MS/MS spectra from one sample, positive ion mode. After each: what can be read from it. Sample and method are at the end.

{"spectrum": "S1", "charge": "1+", "parentMz": 116.0707, "ce": 30, "mass_to_charge": [40.9613,56.9649,70.0651,71.0685,74.0236,98.9753,116.0706], "int": [0.019,0.021,1.000,0.026,0.011,0.068,0.780], "annotation": ["","","C4H8N+","","","","C5H10NO2+ (precursor)"]}
Interpretation: [M+H]+ of C5H9NO2; a weak lead is Proline, O=C(O)C1CCCN1 or something close to it. Retention 0.4 min.
Ranked candidates for C5H9NO2 [M+H]+: 23% Proline, O=C(O)C1CCCN1; 77% other

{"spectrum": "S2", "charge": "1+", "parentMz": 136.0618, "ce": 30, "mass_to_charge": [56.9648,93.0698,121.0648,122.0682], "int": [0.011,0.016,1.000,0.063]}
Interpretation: Best ion formula, uncertain: C5H6N5+. Some main peaks are unassigned, so the spectrum may be mixed. Retention 0.5 min.

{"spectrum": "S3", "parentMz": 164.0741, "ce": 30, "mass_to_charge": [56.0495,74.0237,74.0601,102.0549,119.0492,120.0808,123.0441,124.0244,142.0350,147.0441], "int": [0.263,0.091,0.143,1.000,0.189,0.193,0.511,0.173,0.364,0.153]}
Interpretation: Likely S-methylmethionine, C[S+](C)CCC(N)C(=O)O (C6H14NO2S, [M]+). Retention 0.6 min.

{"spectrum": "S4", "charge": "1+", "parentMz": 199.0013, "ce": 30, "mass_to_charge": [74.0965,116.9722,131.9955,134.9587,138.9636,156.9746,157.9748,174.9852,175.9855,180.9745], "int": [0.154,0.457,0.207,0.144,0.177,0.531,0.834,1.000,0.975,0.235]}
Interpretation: Reads as inorganic or metal-containing ion. Retention 0.3 min.

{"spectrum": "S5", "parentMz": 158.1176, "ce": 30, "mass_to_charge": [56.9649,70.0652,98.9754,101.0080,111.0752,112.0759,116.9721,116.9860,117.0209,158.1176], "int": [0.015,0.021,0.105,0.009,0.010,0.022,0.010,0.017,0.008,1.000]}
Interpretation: C8H16NO2+; most likely C8H15NO2 as [M+H]+. No structure assigned. Retention 0.5 min.

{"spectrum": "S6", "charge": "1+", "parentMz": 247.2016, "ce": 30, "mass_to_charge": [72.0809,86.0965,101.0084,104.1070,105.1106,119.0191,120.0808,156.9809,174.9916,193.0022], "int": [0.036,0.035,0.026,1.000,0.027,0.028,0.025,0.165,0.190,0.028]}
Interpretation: Small ions: 104.1070 C5H14NO+. Commonly read as 104.1070 (choline), though other structures fit. Candidate ion formulas, none certain: C12H27N2O3+ 0.45. Retention 0.5 min.

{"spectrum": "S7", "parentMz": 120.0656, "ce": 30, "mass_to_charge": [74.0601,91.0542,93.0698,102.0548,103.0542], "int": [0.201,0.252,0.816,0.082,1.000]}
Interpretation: The ion is C4H10NO3+. The spectrum may be mixed. Retention 0.6 min.

{"spectrum": "S8", "parentMz": 90.0549, "ce": 30, "mass_to_charge": [44.0495,70.0126,72.0445,72.0808,79.0179,90.0550], "int": [1.000,0.024,0.044,0.011,0.032,0.348], "annotation": ["C2H6N+","","C3H6NO+","","","C3H8NO2+ (precursor)"]}
Interpretation: Tentatively Alanine, CC(N)C(=O)O (C3H7NO2, [M+H]+). Likely class: Carboxylic acids and derivatives. Retention 0.4 min.
Ranked candidates for C3H7NO2 [M+H]+: 51% Alanine, CC(N)C(=O)O; 13% Sarcosine, CNCC(=O)O; 36% other

{"spectrum": "S9", "charge": "1+", "parentMz": 189.1597, "ce": 30, "mass_to_charge": [56.9648,60.0808,84.0808,86.0964,98.9753,100.9910,116.9860,130.0863,143.0017,189.1597], "int": [0.088,0.362,0.625,0.699,1.000,0.084,0.240,0.697,0.075,0.694], "annotation": ["","C3H10N+","C5H10N+","C5H12N+","","","","C6H12NO2+","","C9H21N2O2+ (precursor)"]}
Interpretation: The ion is C9H21N2O2+. The spectrum may be mixed. Retention 0.5 min.

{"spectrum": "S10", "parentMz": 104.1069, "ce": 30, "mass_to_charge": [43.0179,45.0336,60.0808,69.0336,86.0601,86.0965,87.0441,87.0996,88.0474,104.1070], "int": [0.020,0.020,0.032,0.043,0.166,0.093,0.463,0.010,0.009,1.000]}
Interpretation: The ion is C5H14NO+. The spectrum may be mixed. Retention 0.6 min.

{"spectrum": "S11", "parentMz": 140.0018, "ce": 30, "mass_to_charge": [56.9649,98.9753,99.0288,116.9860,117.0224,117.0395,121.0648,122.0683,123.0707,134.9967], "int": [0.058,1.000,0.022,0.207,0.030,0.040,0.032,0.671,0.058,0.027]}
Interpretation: Reads as inorganic or metal-containing ion. This scan alone may not settle the call. Retention 0.5 min.

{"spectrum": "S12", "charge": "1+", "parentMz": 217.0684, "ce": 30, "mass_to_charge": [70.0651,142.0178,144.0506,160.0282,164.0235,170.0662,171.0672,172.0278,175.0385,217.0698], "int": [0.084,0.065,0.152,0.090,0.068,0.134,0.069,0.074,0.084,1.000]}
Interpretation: Small ions: 70.0651 C4H8N+. Commonly read as 70.0651 (proline immonium), though other structures fit. Retention 0.4 min.

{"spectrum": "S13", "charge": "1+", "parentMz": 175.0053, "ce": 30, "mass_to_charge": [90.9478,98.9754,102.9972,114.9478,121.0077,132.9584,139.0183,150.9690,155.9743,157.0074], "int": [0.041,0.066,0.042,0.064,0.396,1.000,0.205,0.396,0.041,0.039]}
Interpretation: Reads as inorganic or metal-containing ion. Retention 0.3 min.

{"spectrum": "S14", "parentMz": 221.0921, "ce": 30, "mass_to_charge": [90.0550,130.0652,132.0445,157.0761,158.0601,175.0867,184.0969,202.1074,203.0820,221.0927], "int": [0.353,0.142,0.067,0.118,0.299,1.000,0.069,0.109,0.106,0.282], "annotation": ["C3H8NO2+","C9H8N+","C8H6NO+","C10H9N2+","C10H8NO+","C10H11N2O+","","","C11H11N2O2+","C11H13N2O3+ (precursor)"]}
Interpretation: Tentatively Oxindolylalanine, NC(CC1C(=O)Nc2ccccc21)C(=O)O (C11H12N2O3, [M+H]+). Retention 0.6 min.
Ranked candidates for C11H12N2O3 [M+H]+: 56% Oxindolylalanine, NC(CC1C(=O)Nc2ccccc21)C(=O)O; 4% 2-(3-amino-2-oxo-3,4-dihydro-1H-quinolin-4-yl)acetic acid, NC1C(=O)Nc2ccccc2C1CC(=O)O; 4% 2-amino-3-(3-hydroxyindol-3-yl)propanoic acid, NC(CC1(O)C=Nc2ccccc21)C(=O)O; 4% O=C(O)C1CC2(O)c3ccccc3NC2N1; 32% other

{"spectrum": "S15", "parentMz": 104.0705, "ce": 30, "mass_to_charge": [43.0179,45.0335,58.0650,60.0808,69.0335,86.0600,86.0964,87.0440,104.0708], "int": [0.042,0.062,0.017,0.116,0.097,0.386,0.068,1.000,0.400], "annotation": ["C2H3O+","C2H5O+","","C3H10N+","C4H5O+","C4H8NO+","","C4H7O2+","C4H10NO2+ (precursor)"]}
Interpretation: Likely gamma-Aminobutyric acid, NCCCC(=O)O (C4H9NO2, [M+H]+). The spectrum may be mixed. Retention 0.5 min.
Ranked candidates for C4H9NO2 [M+H]+: 73% gamma-Aminobutyric acid, NCCCC(=O)O; 27% other

{"spectrum": "S16", "parentMz": 86.0600, "ce": 30, "mass_to_charge": [41.0386,43.0179,43.0543,44.0495,45.0336,68.0495,69.0336,69.0699,83.0252,86.0601], "int": [0.154,0.041,0.194,1.000,0.051,0.052,0.640,0.917,0.048,0.899], "annotation": ["C3H5+","C2H3O+","C3H7+","C2H6N+","C2H5O+","C4H6N+","C4H5O+","","","C4H8NO+ (precursor)"]}
Interpretation: C4H8NO+; most likely C4H7NO as [M+H]+. No structure assigned. The spectrum may be mixed. Retention 0.6 min.
Ranked candidates for C4H7NO [M+H]+: 10% pyrrolidin-3-one, O=C1CCNC1; 3% 2-methylazetidin-3-one, CC1NCC1=O; 87% other

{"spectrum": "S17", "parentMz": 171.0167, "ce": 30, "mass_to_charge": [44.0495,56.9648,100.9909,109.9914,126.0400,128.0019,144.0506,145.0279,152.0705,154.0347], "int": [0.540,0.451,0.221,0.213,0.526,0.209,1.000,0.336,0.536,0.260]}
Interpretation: No confident match or formula. Retention 0.4 min.

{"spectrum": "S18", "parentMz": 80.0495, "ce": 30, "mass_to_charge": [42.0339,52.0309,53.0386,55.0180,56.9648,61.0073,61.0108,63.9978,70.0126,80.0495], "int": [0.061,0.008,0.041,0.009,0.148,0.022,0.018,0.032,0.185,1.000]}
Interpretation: Best ion formula, uncertain: C5H6N+. The call may need more than this one scan. Retention 0.6 min.

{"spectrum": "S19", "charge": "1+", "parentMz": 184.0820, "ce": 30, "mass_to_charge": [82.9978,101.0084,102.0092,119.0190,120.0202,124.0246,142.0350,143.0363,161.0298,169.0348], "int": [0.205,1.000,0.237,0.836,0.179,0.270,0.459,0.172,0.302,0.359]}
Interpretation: Best ion formula, uncertain: C5H14NO6+. Possibly formed in the source. Some main peaks are unassigned, so the spectrum may be mixed. The spectrum may be mixed. Retention 0.4 min.

{"spectrum": "S20", "charge": "1+", "parentMz": 326.2077, "ce": 30, "mass_to_charge": [70.0652,86.0965,98.0601,116.0707,182.0582,183.1493,211.1444,213.1235,214.1269,326.2083], "int": [0.601,0.144,0.044,0.127,0.160,0.240,0.306,1.000,0.060,0.114], "annotation": ["C4H8N+","C5H12N+","C5H8NO+","C5H10NO2+","C9H10O4+•","C10H19N2O+","C11H19N2O2+","C10H17N2O3+","","C16H28N3O4+ (precursor)"]}
Interpretation: [M+H]+ of C16H27N3O4; a weak lead is Ile-Pro-Pro, CCC(C)C(N)C(=O)N1CCCC1C(=O)N1CCCC1C(=O)O or something close to it. Likely class: Polypeptides. Retention 0.6 min.
Ranked candidates for C16H27N3O4 [M+H]+: 24% Leu-Pro-Pro, CC(C)CC(N)C(=O)N1CCCC1C(=O)N1CCCC1C(=O)O; 23% Ile-Pro-Pro, CCC(C)C(N)C(=O)N1CCCC1C(=O)N1CCCC1C(=O)O; 53% other

{"spectrum": "S21", "parentMz": 326.2075, "ce": 30, "mass_to_charge": [70.0652,86.0965,116.0707,182.0580,183.0614,183.1493,184.0560,211.1445,213.1236,326.2081], "int": [0.617,0.157,0.139,0.975,0.235,0.269,0.140,0.339,1.000,0.138], "annotation": ["C4H8N+","C5H12N+","C5H10NO2+","C9H10O4+•","","C10H19N2O+","","C11H19N2O2+","C10H17N2O3+","C16H28N3O4+ (precursor)"]}
Interpretation: [M+H]+ of C16H27N3O4; a weak lead is Ile-Pro-Pro, CCC(C)C(N)C(=O)N1CCCC1C(=O)N1CCCC1C(=O)O or something close to it. Likely class: Polypeptides. Retention 0.5 min.
Ranked candidates for C16H27N3O4 [M+H]+: 24% Leu-Pro-Pro, CC(C)CC(N)C(=O)N1CCCC1C(=O)N1CCCC1C(=O)O; 23% Ile-Pro-Pro, CCC(C)C(N)C(=O)N1CCCC1C(=O)N1CCCC1C(=O)O; 53% other

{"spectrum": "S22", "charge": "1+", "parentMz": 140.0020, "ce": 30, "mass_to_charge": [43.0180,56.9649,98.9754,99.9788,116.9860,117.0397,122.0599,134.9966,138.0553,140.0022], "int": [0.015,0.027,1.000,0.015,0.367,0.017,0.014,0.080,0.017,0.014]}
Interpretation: Reads as inorganic or metal-containing ion. Retention 0.3 min.

{"spectrum": "S23", "parentMz": 133.0971, "ce": 30, "mass_to_charge": [70.0652,74.0237,87.0553,88.0393,101.0083,115.0866,116.0347,116.0706,124.0244,133.0972], "int": [0.913,0.224,0.053,0.180,0.044,0.173,0.061,1.000,0.070,0.178], "annotation": ["C4H8N+","C2H4NO2+","C3H7N2O+","C3H6NO2+","","C5H11N2O+","","C5H10NO2+","","C5H13N2O2+ (precursor)"]}
Interpretation: Likely Ornithine, NCCCC(N)C(=O)O (C5H12N2O2, [M+H]+). Likely class: Carboxylic acids and derivatives. Retention 0.3 min.
Ranked candidates for C5H12N2O2 [M+H]+: 79% Ornithine, NCCCC(N)C(=O)O; 21% other

{"spectrum": "S24", "parentMz": 90.0549, "ce": 30, "mass_to_charge": [42.0339,44.0495,56.9649,61.0073,70.0126,71.0292,77.9988,79.0179,87.0040,90.0550], "int": [0.048,1.000,0.065,0.042,0.148,0.071,0.046,0.135,0.055,0.356], "annotation": ["C2H4N+","C2H6N+","","","","","","","","C3H8NO2+ (precursor)"]}
Interpretation: Tentatively Alanine, CC(N)C(=O)O (C3H7NO2, [M+H]+). Likely class: Carboxylic acids and derivatives. This scan alone may not settle the call. Retention 0.5 min.
Ranked candidates for C3H7NO2 [M+H]+: 51% Alanine, CC(N)C(=O)O; 4% Sarcosine, CNCC(=O)O; 45% other

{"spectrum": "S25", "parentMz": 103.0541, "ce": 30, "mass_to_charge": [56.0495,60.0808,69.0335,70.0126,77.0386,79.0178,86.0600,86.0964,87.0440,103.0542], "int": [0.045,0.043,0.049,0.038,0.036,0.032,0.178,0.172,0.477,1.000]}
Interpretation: Small ions: 77.0386 C6H5+. Retention 0.5 min.

{"spectrum": "S26", "parentMz": 182.0811, "ce": 30, "mass_to_charge": [119.0492,123.0442,136.0246,136.0757,147.0442,154.0350,159.0138,165.0547,177.0244,182.0801], "int": [0.143,0.279,0.109,1.000,0.162,0.179,0.105,0.644,0.084,0.181], "annotation": ["C8H7O+","C7H7O2+","","C8H10NO+ tyrosine immonium","C9H7O2+","","","C9H9O3+","","C9H12NO3+ (precursor)"]}
Interpretation: Likely Tyrosine, NC(Cc1ccc(O)cc1)C(=O)O (C9H11NO3, [M+H]+). This scan alone may not settle the call. The spectrum may be mixed. Retention 0.6 min.
Ranked candidates for C9H11NO3 [M+H]+: 76% Tyrosine, NC(Cc1ccc(O)cc1)C(=O)O; 24% other

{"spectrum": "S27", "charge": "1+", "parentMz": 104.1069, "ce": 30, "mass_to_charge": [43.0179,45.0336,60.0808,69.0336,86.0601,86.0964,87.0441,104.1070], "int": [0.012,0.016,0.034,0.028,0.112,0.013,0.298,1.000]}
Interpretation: The ion is C5H14NO+. This scan alone may not settle the call. The spectrum may be mixed. Retention 0.5 min.

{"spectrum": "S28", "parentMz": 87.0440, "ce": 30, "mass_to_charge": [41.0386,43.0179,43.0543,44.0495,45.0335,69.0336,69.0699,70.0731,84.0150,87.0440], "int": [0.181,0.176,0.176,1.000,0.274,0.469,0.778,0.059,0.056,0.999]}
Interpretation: C4H7O2+; most likely C4H6O2 as [M+H]+. No structure assigned. Retention 0.6 min.

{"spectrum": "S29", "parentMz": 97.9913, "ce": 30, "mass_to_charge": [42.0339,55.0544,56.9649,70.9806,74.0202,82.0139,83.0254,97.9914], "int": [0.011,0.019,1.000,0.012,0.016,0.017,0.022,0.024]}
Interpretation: Reads as inorganic or metal-containing ion. Retention 0.6 min.

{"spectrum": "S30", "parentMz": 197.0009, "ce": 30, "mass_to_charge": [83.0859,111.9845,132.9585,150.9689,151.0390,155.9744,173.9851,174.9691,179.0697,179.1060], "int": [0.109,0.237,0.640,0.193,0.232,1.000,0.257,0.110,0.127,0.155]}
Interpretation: Reads as metal adduct ion. Retention 0.3 min.

{"spectrum": "S31", "charge": "1+", "parentMz": 86.0964, "ce": 30, "mass_to_charge": [41.0386,43.0179,43.0543,44.0496,45.0336,68.0495,69.0336,69.0700,83.0253,86.0965], "int": [0.028,0.009,0.035,0.160,0.009,0.007,0.104,0.139,0.008,1.000], "annotation": ["C3H5+","","C3H7+","C2H6N+","","","","C5H9+","","C5H12N+ (precursor)"]}
Interpretation: C5H12N+; most likely C5H11N as [M+H]+. No structure assigned. Retention 0.6 min.
Ranked candidates for C5H11N [M+H]+: 14% 3-methylbutan-1-imine, CC(C)CC=N; 7% Piperidine, C1CCNCC1; 4% 2-Methylpyrrolidine, CC1CCCN1; 75% other

{"spectrum": "S32", "charge": "1+", "parentMz": 220.1181, "ce": 30, "mass_to_charge": [90.0550,116.0343,124.0757,144.0656,146.0601,158.0602,175.0868,184.0971,202.1076,220.1188], "int": [1.000,0.143,0.090,0.086,0.140,0.147,0.490,0.245,0.355,0.733], "annotation": ["C3H8NO2+","C4H6NO3+","C7H10NO+","C6H10NO3+","","","","C9H14NO3+","C9H16NO4+","C9H18NO5+ (precursor)"]}
Interpretation: Likely pantothenic acid, CC(C)(CO)C(O)C(=O)NCCC(=O)O (C9H17NO5, [M+H]+). Retention 0.6 min.
Ranked candidates for C9H17NO5 [M+H]+: 84% pantothenic acid, CC(C)(CO)C(O)C(=O)NCCC(=O)O; 16% other

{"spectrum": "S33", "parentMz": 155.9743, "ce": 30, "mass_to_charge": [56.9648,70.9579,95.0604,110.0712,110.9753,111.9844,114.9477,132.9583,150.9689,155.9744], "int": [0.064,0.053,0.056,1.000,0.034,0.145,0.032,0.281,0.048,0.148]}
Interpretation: Reads as inorganic or metal-containing ion. The spectrum may be mixed. Retention 0.6 min.

{"spectrum": "S34", "charge": "1+", "parentMz": 270.1448, "ce": 30, "mass_to_charge": [70.0652,86.0965,110.0712,116.0706,121.0648,127.0866,155.0816,156.0765,213.1235,270.1420], "int": [0.472,0.059,0.078,0.053,0.064,1.000,0.595,0.284,0.066,0.083], "annotation": ["C4H8N+","C5H12N+","C5H8N3+","C5H10NO2+","C8H9O+","C6H11N2O+","C7H11N2O2+","C6H10N3O2+","C10H17N2O3+","C12H20N3O4+ (precursor)"]}
Interpretation: [M+H]+ of C12H19N3O4; a weak lead is Gly-Pro-Pro, NCC(=O)N1CCCC1C(=O)N1CCCC1C(=O)O or something close to it. Retention 0.6 min.
Ranked candidates for C12H19N3O4 [M+H]+: 64% Gly-Pro-Pro, NCC(=O)N1CCCC1C(=O)N1CCCC1C(=O)O; 36% other

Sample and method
Species: Medicago sativa (alfalfa silage)
Instrument: Thermo Orbitrap Exploris 120
Run details: method: positive mode; material: alfalfa silage; treatment: Lactiplantibacillus plantarum BX62 inoculation; factor: BX62 inoculation; sample source: BX62 Silage; chromatography: Reversed phase; Phenomenex Kinetex HILIC (50 x 2.1 mm, 2.6 μm)
Project: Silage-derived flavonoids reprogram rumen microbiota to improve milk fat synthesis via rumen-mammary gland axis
